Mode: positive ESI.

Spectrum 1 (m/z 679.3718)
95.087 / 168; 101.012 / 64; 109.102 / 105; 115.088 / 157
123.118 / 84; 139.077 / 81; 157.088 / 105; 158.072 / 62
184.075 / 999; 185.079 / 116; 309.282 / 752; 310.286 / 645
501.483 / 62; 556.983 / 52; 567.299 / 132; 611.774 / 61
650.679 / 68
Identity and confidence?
By mass alone: 157.088 C8H13O3+, 123.118 C9H15+, 115.088 C5H11N2O+, 109.102 C8H13+, 95.087 C7H11+. RT 64.9 min.

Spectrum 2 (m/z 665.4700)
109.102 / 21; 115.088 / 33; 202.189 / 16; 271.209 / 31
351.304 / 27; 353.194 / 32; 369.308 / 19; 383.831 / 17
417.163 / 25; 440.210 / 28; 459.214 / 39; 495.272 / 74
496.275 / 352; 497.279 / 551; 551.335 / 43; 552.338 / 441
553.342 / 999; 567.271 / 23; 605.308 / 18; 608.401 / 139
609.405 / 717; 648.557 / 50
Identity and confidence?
Candidate ion formulas, none certain: C38H65O9+ 0.25. RT 65.5 min.

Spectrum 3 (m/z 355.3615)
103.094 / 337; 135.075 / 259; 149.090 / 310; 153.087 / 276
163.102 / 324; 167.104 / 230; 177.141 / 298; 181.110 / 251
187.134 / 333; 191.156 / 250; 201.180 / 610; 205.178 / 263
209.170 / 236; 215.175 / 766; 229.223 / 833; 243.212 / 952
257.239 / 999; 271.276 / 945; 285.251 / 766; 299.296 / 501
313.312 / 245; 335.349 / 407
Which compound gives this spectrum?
Ion formula C23H47O2+; adduct and structure open. A better scan would help confirm this. Some main peaks are unassigned, so the spectrum may be mixed. RT 64.6 min.

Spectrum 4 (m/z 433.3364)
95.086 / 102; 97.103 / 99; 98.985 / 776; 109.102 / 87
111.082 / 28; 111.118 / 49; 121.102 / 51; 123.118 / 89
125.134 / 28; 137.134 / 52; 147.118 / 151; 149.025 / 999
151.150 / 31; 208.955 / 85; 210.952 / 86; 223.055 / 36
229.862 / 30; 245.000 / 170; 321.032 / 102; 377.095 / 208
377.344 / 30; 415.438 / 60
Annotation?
By mass alone: 147.118 C11H15+, 137.134 C10H17+, 123.118 C9H15+, 121.102 C9H13+, 109.102 C8H13+, 97.103 C7H13+, 95.086 C7H11+. RT 65.7 min.

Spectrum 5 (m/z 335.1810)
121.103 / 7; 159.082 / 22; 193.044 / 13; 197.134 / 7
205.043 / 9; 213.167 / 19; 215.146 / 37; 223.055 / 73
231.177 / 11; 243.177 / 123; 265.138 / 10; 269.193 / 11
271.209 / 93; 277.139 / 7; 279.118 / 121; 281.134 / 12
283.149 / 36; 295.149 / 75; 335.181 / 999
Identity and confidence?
Neutral losses: C4H8 to 279.118. By mass alone: 121.103 C9H13+. Candidate ion formulas, none certain: C20H28ClO2+ 0.14. RT 65.1 min.

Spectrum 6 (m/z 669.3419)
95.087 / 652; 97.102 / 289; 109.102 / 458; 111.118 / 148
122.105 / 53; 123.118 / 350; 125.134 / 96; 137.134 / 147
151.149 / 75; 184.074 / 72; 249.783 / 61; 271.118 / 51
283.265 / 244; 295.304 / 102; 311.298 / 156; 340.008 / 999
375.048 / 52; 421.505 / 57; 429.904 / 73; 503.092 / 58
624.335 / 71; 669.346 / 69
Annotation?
By mass alone: 137.134 C10H17+, 125.134 C9H17+, 123.118 C9H15+, 111.118 C8H15+, 109.102 C8H13+, 97.102 C7H13+, 95.087 C7H11+. RT 64.3 min.

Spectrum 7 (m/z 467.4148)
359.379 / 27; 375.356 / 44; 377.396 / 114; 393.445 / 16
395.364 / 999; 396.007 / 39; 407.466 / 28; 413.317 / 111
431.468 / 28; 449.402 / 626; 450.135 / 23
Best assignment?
Ion formula probably C29H55O4+. A better scan would help confirm this. RT 64.7 min.

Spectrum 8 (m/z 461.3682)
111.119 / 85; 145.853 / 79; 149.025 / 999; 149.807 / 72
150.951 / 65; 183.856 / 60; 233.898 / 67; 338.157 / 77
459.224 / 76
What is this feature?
By mass alone: 111.119 C8H15+. Candidate ion formulas, none certain: C29H49O4+ 0.30. RT 65.2 min.

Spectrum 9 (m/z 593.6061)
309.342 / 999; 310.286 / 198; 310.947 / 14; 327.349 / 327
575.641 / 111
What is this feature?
Likely CCCCCCCCCCCCCCCCCC(=O)NCCNC(=O)CCCCCCCCCCCCCCCCC or a close isomer (C38H76N2O2, [M+H]+). Class: Fatty Acyls. A better scan would help confirm this. RT 65.2 min.
Chance of each structure for C38H76N2O2 [M+H]+: CCCCCCCCCCCCCCCCCC(=O)NCCNC(=O)CCCCCCCCCCCCCCCCC: 0.71 | something else: 0.29

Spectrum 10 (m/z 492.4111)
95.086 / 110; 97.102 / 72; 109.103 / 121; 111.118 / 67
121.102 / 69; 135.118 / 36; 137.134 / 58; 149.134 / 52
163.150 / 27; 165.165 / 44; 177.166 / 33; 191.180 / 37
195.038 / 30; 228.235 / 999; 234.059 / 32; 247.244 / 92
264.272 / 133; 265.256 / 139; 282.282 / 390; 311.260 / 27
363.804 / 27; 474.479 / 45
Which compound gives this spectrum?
By mass alone: 149.134 C11H17+, 137.134 C10H17+, 121.102 C9H13+, 111.118 C8H15+, 109.103 C8H13+, 97.102 C7H13+, 95.086 C7H11+. Candidate ion formulas, none certain: C30H54NO4+ 0.39. RT 65.6 min.

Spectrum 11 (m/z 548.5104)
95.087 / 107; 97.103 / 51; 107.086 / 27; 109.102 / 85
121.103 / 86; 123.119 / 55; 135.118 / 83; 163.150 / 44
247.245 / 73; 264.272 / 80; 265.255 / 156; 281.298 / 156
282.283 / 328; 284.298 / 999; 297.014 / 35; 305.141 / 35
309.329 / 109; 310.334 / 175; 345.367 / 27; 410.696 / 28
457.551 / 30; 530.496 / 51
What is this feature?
Candidate ion formulas, none certain: C35H66NO3+ 0.68. The first would be C35H65NO3 as [M+H]+. Assuming C35H66NO3+: main product ions: 284.298 C18H38NO+, 282.283 C18H36NO+, 265.255 C18H33O+, 264.272 C18H34N+, 247.245 C18H31+, 163.150 C12H19+, 135.118 C10H15+, 123.119 C9H15+, 121.103 C9H13+, 109.102 C8H13+, 97.103 C7H13+, 95.087 C7H11+. RT 64.6 min.

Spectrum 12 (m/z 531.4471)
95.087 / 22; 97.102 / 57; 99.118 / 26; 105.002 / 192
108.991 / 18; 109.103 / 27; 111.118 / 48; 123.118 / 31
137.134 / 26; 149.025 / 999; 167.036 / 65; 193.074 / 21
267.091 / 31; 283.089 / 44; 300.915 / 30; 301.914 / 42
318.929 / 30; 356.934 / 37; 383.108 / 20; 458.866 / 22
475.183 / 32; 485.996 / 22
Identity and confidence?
Ion formula probably C34H59O4+. RT 65.1 min.
Fragment ions: 167.036 C8H7O4+ | 149.025 C8H5O3+ | 111.118 C8H15+ | 97.102 C7H13+

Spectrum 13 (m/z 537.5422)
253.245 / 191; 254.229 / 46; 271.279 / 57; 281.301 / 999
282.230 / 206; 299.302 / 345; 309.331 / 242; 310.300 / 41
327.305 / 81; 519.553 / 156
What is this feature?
Ion formula C34H69N2O2+; adduct and structure open. A better scan would help confirm this. Some main peaks are unassigned, so the spectrum may be mixed. RT 65.6 min.

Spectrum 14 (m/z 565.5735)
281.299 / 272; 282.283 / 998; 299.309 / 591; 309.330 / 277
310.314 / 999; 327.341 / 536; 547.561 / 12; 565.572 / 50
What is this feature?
Likely N-[2-(hexadecanoylamino)ethyl]octadecanamide, CCCCCCCCCCCCCCCCCC(=O)NCCNC(=O)CCCCCCCCCCCCCCC or a close isomer (C36H72N2O2, [M+H]+). Class: Fatty Acyls. RT 64.7 min.
Chance of each structure for C36H72N2O2 [M+H]+: N-[2-(hexadecanoylamino)ethyl]octadecanamide, CCCCCCCCCCCCCCCCCC(=O)NCCNC(=O)CCCCCCCCCCCCCCC: 0.73 | something else: 0.27
Fragment ions: 565.572 C36H73N2O2+ precursor | 327.341 C20H43N2O+ | 310.314 C20H40NO+ | 309.330 C20H41N2+ | 299.309 C18H39N2O+ | 282.283 C18H36NO+ | 281.299 C18H37N2+

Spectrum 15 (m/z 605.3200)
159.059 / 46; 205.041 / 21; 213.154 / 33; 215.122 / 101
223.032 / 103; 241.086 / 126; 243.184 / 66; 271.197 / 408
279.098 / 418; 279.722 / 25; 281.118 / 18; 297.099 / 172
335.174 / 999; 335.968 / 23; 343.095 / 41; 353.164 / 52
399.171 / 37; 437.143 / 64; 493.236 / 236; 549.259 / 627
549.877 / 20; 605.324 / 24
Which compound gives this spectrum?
[M+H]+ of C33H50O6P2, probably Bis (2,4-di-tert-butylphenyl) pentaerythritol diphosphite, CC(C)(C)c1ccc(OP2OCC3(CO2)COP(Oc2ccc(C(C)(C)C)cc2C(C)(C)C)OC3)c(C(C)(C)C)c1. Class: Benzene and substituted derivatives. A better scan would help confirm this. RT 65.4 min.
Chance of each structure for C33H50O6P2 [M+H]+: Bis (2,4-di-tert-butylphenyl) pentaerythritol diphosphite, CC(C)(C)c1ccc(OP2OCC3(CO2)COP(Oc2ccc(C(C)(C)C)cc2C(C)(C)C)OC3)c(C(C)(C)C)c1: 0.73 | something else: 0.27
Fragment ions: 605.324 C33H51O6P2+ precursor | 549.259 C29H43O6P2+

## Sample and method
Organism: Mus musculus
Acquired on: LTQ Orbitrap Velos
Preparation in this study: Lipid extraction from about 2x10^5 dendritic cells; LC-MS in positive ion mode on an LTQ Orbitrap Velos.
Material: dendritic cells
Method: lipidomics, positive mode, LTQ Orbitrap Velos
Treatment: mock inoculum
Time: 24 h
Title: Mouse dendritic cell lipidome response to wild-type West Nile virus (WNV-NY)
Repository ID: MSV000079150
